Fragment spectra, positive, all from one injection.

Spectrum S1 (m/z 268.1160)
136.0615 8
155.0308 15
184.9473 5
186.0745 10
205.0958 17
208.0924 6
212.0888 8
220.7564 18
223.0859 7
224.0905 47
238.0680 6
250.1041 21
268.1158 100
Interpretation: Ion C11H19NNaO5+, likely [M+Na]+ of C11H19NO5; structure open. Likely class: Carboxylic acids and derivatives. A better scan would help confirm this. RT 2.4 min.

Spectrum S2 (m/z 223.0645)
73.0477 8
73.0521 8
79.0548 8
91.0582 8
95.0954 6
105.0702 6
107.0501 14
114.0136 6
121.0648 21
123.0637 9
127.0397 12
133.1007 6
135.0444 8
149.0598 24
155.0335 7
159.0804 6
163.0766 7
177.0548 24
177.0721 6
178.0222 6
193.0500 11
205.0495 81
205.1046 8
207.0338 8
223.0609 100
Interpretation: By mass alone: 159.0804 C11H11O+, 121.0648 C8H9O+, 79.0548 C6H7+. RT 2.4 min.

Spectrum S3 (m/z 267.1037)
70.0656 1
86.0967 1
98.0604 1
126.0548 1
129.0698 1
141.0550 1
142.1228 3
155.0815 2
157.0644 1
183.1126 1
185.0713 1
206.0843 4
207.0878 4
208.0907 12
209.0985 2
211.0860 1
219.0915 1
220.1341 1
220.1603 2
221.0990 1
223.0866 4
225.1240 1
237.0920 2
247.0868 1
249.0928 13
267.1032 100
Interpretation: Mass differences fit H2O to 249.0928, CH2O2 to 221.0990. Ion formula probably C16H13N2O2+. The selected precursor is its M+2 isotope peak. RT 2.4 min.

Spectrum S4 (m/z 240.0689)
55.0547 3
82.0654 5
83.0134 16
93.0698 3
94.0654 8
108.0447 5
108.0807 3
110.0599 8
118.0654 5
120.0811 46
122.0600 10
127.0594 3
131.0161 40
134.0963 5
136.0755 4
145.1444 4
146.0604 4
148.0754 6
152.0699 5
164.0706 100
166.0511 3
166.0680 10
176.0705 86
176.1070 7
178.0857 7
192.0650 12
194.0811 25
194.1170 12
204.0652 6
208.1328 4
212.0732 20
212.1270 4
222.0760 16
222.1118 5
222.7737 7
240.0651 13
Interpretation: Mass differences fit CO to 212.0732, CH4S to 192.0650, C2H2O3 to 166.0680. Ion formula probably C11H14NO3S+. RT 2.4 min.

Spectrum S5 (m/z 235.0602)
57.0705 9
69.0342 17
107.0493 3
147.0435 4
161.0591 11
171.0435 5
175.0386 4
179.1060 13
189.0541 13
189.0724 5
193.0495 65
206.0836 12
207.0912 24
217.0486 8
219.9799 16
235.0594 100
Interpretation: Mass differences fit C2H2O to 193.0495, CH2O2 to 189.0541, C2H2O3 to 161.0591. Ion C12H11O5+, likely [M+H]+ of C12H10O5; structure open. RT 2.5 min.

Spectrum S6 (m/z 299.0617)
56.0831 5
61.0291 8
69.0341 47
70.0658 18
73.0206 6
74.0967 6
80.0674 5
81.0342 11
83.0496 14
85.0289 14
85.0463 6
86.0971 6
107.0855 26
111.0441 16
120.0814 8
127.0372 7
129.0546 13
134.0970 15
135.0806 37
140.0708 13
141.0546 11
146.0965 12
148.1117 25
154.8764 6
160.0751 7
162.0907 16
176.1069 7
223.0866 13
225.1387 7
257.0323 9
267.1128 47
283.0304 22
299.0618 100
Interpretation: By mass alone: 86.0971 C5H12N+, 85.0289 C4H5O2+, 83.0496 C5H7O+. RT 2.5 min.

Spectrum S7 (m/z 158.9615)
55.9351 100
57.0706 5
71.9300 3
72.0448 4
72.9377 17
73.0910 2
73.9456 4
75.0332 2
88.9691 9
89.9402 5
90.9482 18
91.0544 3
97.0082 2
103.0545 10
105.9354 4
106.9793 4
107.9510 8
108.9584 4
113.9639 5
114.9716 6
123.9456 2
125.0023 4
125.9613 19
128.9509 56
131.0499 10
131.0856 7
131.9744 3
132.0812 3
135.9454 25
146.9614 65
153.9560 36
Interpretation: Likely inorganic or metal-containing ion. RT 2.5 min.

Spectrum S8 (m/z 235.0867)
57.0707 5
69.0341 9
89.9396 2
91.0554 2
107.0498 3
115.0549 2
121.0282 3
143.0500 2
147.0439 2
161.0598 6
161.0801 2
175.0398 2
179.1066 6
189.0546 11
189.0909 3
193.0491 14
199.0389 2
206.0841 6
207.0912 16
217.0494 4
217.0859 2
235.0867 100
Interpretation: Mass differences fit CO to 207.0912. Ion formula probably C15H11N2O+. RT 2.5 min.

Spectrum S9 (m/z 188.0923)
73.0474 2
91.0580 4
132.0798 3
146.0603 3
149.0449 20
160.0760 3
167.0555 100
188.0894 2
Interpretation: Likely siloxane background ion. RT 2.5 min.

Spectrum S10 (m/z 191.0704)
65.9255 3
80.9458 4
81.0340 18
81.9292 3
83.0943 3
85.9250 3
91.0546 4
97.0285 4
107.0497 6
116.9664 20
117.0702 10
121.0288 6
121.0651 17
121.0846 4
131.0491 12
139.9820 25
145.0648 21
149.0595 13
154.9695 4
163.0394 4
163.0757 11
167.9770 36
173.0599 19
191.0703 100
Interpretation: Mass differences fit H2O to 173.0599, C2H2O to 149.0595, CH2O2 to 145.0648, C2H4O2 to 131.0491. The ion is C11H11O3+. RT 2.5 min.

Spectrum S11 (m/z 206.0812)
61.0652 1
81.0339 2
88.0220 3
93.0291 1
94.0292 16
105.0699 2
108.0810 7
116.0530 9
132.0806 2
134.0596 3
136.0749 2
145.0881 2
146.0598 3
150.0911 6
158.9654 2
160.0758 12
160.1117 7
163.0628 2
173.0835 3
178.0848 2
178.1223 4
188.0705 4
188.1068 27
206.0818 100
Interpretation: Mass differences fit H2O to 188.0705, CH2O2 to 160.0758. The ion is C11H12NO3+. RT 2.5 min.

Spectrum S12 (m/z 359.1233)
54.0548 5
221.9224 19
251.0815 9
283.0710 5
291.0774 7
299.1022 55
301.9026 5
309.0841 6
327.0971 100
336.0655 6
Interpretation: Mass differences fit CH4O to 327.0971, C2H4O2 to 299.1022. Candidate ion formulas, none certain: C14H25NaO7P+ (score 0.23, explains 58%). RT 2.6 min.

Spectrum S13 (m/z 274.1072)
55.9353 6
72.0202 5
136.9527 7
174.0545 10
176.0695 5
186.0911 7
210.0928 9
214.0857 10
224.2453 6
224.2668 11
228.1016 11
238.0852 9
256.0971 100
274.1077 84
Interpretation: Mass differences fit H2O to 256.0971, CH2O2 to 228.1016. Ion C15H16NO4+, likely [M+H]+ of C15H15NO4; structure open. RT 2.6 min.
Chance of each structure for C15H15NO4 [M+H]+: 2-(1-ethyl-4-oxo-9H-pyrano[3,4-b]indol-1-yl)acetic acid, CCC1(CC(=O)O)OCC(=O)c2c1[nH]c1ccccc21: 0.07 | 5-[(1,4-dioxonaphthalen-2-yl)amino]pentanoic acid, O=C(O)CCCCNC1=CC(=O)c2ccccc2C1=O: 0.04 | something else: 0.89

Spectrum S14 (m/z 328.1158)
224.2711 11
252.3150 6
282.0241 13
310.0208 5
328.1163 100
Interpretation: The ion is C16H19NNaO5+. Another ion of the same compound would help confirm this. RT 2.6 min.

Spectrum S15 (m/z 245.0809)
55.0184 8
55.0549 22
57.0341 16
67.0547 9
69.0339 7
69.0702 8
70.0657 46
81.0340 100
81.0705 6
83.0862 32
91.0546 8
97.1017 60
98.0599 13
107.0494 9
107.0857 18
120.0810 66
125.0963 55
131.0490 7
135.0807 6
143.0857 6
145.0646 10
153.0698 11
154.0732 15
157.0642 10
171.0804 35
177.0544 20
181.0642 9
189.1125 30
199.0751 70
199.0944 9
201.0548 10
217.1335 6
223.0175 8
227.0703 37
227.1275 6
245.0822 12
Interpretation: Mass differences fit H2O to 227.0703, CH2O2 to 199.0751, C2H2O3 to 171.0804. By mass alone: 171.0804 C12H11O+, 81.0340 C5H5O+, 70.0657 C4H8N+. Commonly read as 70.0657 (proline immonium), though other structures fit. RT 2.6 min.

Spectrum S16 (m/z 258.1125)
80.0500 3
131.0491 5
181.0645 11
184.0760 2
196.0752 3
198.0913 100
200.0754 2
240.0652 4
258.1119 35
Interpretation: Mass differences fit C2H4O2 to 198.0913. Ion C15H16NO3+, likely [M+H]+ of C15H15NO3; structure open. RT 2.6 min.

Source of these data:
The study covers: Botrytis cinerea, Bacillus subtilis
Acquired on: Q Exactive HF
Method: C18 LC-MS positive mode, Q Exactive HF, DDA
Project: Botrytis-Bacillus - Interaction
Keywords: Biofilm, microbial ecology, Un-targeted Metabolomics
